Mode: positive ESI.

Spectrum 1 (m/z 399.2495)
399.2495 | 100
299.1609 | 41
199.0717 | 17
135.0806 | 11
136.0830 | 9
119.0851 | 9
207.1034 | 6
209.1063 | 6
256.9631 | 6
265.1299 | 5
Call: Tentatively Tri(butoxyethyl)phosphate, CCCCOCCOP(=O)(OCCOCCCC)OCCOCCCC (C18H39O7P, [M+H]+). RT 71 s.
Candidates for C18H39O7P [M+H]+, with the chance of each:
- 0.69 Tri(butoxyethyl)phosphate, CCCCOCCOP(=O)(OCCOCCCC)OCCOCCCC
- 0.05 tris[1-(2-methylpropoxy)ethyl] phosphate, CC(C)COC(C)OP(=O)(OC(C)OCC(C)C)OC(C)OCC(C)C
- 0.03 tris(1-propoxypropyl) phosphate, CCCOC(CC)OP(=O)(OC(CC)OCCC)OC(CC)OCCC
- 0.23 something else

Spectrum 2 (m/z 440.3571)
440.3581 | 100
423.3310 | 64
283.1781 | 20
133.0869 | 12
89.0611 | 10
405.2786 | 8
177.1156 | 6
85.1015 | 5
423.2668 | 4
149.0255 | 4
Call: Losses from the precursor: NH3 to 423.3310. Likely formula C22H46O7 ([M+NH4]+, ion C22H50NO7+). Likely class: Organooxygen compounds. A better scan would help confirm this. RT 72 s.
Candidates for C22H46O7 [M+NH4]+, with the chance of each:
- 0.43 CCCCCCCCCCOCCOCCOCCOCCOCCOCCO
- 0.05 CC(C)CCCCCCCOCCOCCOCCOCCOCCOCCO
- 0.03 CCC(C)CCCCCCOCCOCCOCCOCCOCCOCCO (in silico)
- 0.49 something else

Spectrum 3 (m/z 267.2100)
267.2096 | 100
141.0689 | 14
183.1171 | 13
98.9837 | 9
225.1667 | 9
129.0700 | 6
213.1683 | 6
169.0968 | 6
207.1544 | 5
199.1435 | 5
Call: Best ion formula, uncertain: C20H27+. RT 53 s.

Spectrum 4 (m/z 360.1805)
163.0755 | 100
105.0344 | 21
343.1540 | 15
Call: Losses from the precursor: NH3 to 343.1540. [M+NH4]+ of C20H22O5; a weak lead is Di(propylene glycol) dibenzoate, CC(COCC(C)OC(=O)c1ccccc1)OC(=O)c1ccccc1 or something close to it. RT 59 s.
Candidates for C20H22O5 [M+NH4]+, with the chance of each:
- 0.40 Di(propylene glycol) dibenzoate, CC(COCC(C)OC(=O)c1ccccc1)OC(=O)c1ccccc1
- 0.08 3-(3-benzoyloxypropoxy)propyl benzoate, O=C(OCCCOCCCOC(=O)c1ccccc1)c1ccccc1
- 0.04 2-(2-benzoyloxypropoxy)propyl benzoate, CC(COC(=O)c1ccccc1)OCC(C)OC(=O)c1ccccc1
- 0.03 2-(1-benzoyloxypropan-2-yloxy)propyl benzoate, CC(COC(=O)c1ccccc1)OC(C)COC(=O)c1ccccc1
- 0.45 something else

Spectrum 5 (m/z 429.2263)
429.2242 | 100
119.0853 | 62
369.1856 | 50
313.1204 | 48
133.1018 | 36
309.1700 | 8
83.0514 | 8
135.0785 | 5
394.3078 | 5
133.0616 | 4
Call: By mass alone: 133.1018 C10H13+, 119.0853 C9H11+. RT 51 s.

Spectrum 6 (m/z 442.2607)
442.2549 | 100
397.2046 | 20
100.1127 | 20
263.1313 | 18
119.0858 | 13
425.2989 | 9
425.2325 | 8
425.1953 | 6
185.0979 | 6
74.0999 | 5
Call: Losses from the precursor: C2H7N to 397.2046. By mass alone: 119.0858 C9H11+, 100.1127 C6H14N+. Tentative formulas, best first: C26H37ClN3O+ (score 0.16, explains 53%). RT 59 s.

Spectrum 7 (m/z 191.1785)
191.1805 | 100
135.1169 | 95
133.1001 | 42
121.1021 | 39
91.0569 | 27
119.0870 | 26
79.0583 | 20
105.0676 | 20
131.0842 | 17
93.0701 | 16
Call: Losses from the precursor: C4H8 to 135.1169. The ion is C14H23+. A better scan would help confirm this. RT 53 s.

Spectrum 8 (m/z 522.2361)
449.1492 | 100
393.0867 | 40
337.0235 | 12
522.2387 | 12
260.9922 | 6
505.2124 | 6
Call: Tentative formulas, best first: C23H40NO10S+ (score 0.58, explains 94%). RT 51 s.

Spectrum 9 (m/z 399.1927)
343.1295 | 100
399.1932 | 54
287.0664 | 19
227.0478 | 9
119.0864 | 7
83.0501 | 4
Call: By mass alone: 119.0864 C9H11+. Tentative formulas, best first: C20H32O6P+ (score 0.44, explains 85%); C25H28NaO3+ (score 0.10, explains 85%). RT 55 s.

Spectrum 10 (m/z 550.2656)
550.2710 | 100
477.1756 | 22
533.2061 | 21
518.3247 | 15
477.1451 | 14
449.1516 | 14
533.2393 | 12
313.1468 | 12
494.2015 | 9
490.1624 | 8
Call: Losses from the precursor: NH3 to 533.2393. RT 60 s.

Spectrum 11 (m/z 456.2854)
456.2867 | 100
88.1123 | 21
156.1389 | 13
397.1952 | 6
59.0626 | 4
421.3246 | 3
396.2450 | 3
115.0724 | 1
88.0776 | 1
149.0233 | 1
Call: By mass alone: 156.1389 C9H18NO+, 88.1123 C5H14N+. RT 66 s.

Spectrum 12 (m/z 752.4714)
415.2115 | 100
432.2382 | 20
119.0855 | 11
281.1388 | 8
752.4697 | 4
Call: By mass alone: 119.0855 C9H11+. Tentative formulas, best first: C37H71NO12P+ (score 0.25, explains 97%); C44H66NO9+ (score 0.11, explains 97%). RT 52 s.

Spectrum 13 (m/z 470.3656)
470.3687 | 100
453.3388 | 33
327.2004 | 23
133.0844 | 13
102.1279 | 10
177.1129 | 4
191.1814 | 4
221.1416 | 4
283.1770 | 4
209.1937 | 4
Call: Losses from the precursor: NH3 to 453.3388. Best ion formula, uncertain: C23H52NO8+. RT 54 s.

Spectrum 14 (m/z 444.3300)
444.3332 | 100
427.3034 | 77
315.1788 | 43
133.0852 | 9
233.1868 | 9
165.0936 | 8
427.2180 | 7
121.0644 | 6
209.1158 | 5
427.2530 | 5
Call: Losses from the precursor: NH3 to 427.3034. [M+NH4]+ of C24H42O6, probably CC(C)(C)CC(C)(C)c1ccc(OCCOCCOCCOCCOCCO)cc1. RT 73 s.
Candidates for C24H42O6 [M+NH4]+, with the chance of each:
- 0.72 CC(C)(C)CC(C)(C)c1ccc(OCCOCCOCCOCCOCCO)cc1
- 0.05 CCCCCC(C)(C)c1ccc(OCCOCCOCCOCCOCCO)cc1
- 0.23 something else

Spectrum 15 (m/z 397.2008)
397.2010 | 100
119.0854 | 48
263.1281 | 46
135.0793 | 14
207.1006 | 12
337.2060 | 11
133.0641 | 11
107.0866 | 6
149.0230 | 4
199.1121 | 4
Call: Best ion formula, uncertain: C24H29O5+. RT 64 s.
Candidates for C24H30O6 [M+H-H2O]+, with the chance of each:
- 0.10 Dimethyldibenzylidene sorbitol, Cc1ccc(C2OC3COC(c4ccc(C)c(C)c4)OC3C(C(O)CO)O2)cc1C
- 0.03 Cc1cc(C)cc(C2OC3COC(c4cc(C)cc(C)c4)OC3C(C(O)CO)O2)c1
- 0.87 something else

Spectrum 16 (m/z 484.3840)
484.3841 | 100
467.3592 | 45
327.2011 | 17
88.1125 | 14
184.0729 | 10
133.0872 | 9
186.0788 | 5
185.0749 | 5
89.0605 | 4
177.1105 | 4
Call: Losses from the precursor: NH3 to 467.3592. The ion is C24H54NO8+. A better scan would help confirm this. RT 70 s.

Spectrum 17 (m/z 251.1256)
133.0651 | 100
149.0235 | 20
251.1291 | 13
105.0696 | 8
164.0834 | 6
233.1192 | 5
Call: Likely formula C14H18O4 ([M+H]+, ion C14H19O4+). RT 55 s.

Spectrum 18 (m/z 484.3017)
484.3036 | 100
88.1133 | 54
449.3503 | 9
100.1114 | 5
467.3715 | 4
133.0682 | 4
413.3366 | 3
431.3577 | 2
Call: By mass alone: 100.1114 C6H14N+, 88.1133 C5H14N+. RT 56 s.

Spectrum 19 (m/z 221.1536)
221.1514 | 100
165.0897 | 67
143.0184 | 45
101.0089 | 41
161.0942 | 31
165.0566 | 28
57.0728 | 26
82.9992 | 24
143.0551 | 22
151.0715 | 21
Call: No annotation. RT 58 s.

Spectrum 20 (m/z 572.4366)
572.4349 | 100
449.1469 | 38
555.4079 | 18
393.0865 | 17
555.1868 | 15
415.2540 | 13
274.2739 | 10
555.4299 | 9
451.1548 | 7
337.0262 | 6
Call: The ion is C28H62NO10+. A better scan would help confirm this. RT 67 s.

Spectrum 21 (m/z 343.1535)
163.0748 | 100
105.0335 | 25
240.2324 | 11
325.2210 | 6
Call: Tentatively Di(propylene glycol) dibenzoate, CC(COCC(C)OC(=O)c1ccccc1)OC(=O)c1ccccc1 (C20H22O5, [M+H]+). A better scan would help confirm this. RT 64 s.
Candidates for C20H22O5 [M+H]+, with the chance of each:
- 0.57 Di(propylene glycol) dibenzoate, CC(COCC(C)OC(=O)c1ccccc1)OC(=O)c1ccccc1
- 0.10 2-(2-benzoyloxypropoxy)propyl benzoate, CC(COC(=O)c1ccccc1)OCC(C)OC(=O)c1ccccc1
- 0.09 3-(3-benzoyloxypropoxy)propyl benzoate, O=C(OCCCOCCCOC(=O)c1ccccc1)c1ccccc1
- 0.08 2-(1-benzoyloxypropan-2-yloxy)propyl benzoate, CC(COC(=O)c1ccccc1)OC(C)COC(=O)c1ccccc1
- 0.16 something else

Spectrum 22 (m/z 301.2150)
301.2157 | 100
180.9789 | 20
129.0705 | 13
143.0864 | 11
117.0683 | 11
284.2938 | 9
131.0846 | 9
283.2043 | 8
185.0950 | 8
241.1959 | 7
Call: Losses from the precursor: H2O to 283.2043, C2H4O2 to 241.1959. The ion is C20H29O2+. RT 58 s.

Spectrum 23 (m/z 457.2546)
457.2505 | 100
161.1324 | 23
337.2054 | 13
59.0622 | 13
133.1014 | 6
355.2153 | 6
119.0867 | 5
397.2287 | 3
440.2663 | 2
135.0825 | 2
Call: By mass alone: 161.1324 C12H17+, 133.1014 C10H13+, 119.0867 C9H11+. RT 59 s.

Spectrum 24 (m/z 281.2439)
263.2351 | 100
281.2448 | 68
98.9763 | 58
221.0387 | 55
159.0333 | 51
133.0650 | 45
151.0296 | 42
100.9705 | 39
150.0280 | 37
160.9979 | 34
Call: Losses from the precursor: H2O to 263.2351. RT 63 s.

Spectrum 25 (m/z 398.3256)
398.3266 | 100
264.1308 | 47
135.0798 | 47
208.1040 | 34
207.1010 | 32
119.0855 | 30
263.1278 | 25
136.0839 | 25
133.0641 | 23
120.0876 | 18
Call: Best ion formula, uncertain: C23H44NO4+. RT 70 s.

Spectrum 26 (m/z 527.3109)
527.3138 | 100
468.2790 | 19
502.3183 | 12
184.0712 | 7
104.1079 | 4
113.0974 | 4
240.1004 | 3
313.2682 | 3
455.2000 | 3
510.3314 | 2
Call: By mass alone: 104.1079 C5H14NO+. Possible markers: 104.1079 (choline). RT 89 s.

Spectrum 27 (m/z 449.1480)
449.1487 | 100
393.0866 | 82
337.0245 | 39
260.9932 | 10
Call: Losses from the precursor: C4H8 to 393.0866. Best ion formula, uncertain: C19H31O8P2+. A better scan would help confirm this. RT 53 s.
Candidates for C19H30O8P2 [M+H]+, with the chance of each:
- 0.32 CC(C)(C)c1ccc(OP2(=O)OCC3(COP(=O)(O)OC3)CO2)c(C(C)(C)C)c1
- 0.68 something else

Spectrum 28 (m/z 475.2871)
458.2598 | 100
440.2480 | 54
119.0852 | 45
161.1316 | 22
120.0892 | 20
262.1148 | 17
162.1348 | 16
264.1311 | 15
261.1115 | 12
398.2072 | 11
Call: By mass alone: 119.0852 C9H11+. RT 62 s.

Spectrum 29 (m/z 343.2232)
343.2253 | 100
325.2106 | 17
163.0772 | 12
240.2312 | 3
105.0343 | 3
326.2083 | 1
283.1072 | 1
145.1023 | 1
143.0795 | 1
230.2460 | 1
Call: The ion is C20H32NaO3+. Another ion of the same compound would help confirm this. RT 50 s.

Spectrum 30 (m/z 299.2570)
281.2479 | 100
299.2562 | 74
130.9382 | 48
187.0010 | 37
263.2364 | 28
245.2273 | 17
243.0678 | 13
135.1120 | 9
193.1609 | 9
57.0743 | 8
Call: Losses from the precursor: H2O to 281.2479, 2 H2O to 263.2364, 3 H2O to 245.2273. Likely formula C18H34O3 ([M+H]+, ion C18H35O3+). A better scan would help confirm this. RT 63 s.
Candidates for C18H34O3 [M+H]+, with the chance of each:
- 0.10 10-Oxooctadecanoic acid, CCCCCCCCC(=O)CCCCCCCCC(=O)O
- 0.06 12-Oxooctadecanoic acid, CCCCCCC(=O)CCCCCCCCCCC(=O)O
- 0.03 4-Oxooctadecanoic acid, CCCCCCCCCCCCCCC(=O)CCC(=O)O
- 0.81 something else

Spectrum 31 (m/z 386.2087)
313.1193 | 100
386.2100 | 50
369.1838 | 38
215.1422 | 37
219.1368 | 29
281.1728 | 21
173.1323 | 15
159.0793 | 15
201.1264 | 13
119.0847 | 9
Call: Losses from the precursor: NH3 to 369.1838. By mass alone: 173.1323 C13H17+. Tentative formulas, best first: C21H28N3O4+ (score 0.36, explains 84%). RT 69 s.

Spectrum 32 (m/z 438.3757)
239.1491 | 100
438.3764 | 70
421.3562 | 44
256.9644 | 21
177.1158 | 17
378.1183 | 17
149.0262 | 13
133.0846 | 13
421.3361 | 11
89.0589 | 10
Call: Best ion formula, uncertain: C23H52NO6+. A better scan would help confirm this. RT 72 s.

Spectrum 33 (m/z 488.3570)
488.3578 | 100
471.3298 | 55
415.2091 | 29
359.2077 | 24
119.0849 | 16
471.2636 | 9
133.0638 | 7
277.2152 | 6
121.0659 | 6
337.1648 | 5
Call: Losses from the precursor: NH3 to 471.3298. [M+NH4]+ of C26H46O7, probably CC(C)(C)CC(C)(C)c1ccc(OCCOCCOCCOCCOCCOCCO)cc1. A better scan would help confirm this. RT 72 s.
Candidates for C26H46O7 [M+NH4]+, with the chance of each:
- 0.73 CC(C)(C)CC(C)(C)c1ccc(OCCOCCOCCOCCOCCOCCO)cc1
- 0.27 something else

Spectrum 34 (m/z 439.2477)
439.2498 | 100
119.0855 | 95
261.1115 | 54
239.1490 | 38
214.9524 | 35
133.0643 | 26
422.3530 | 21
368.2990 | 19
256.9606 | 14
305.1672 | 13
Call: Best ion formula, uncertain: C27H35O5+. RT 61 s.

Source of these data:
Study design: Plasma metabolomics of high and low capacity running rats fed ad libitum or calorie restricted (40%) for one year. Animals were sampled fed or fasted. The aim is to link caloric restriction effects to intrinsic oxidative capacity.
Run type: pooled QC
Method: reversed phase LC-QTOF
Title: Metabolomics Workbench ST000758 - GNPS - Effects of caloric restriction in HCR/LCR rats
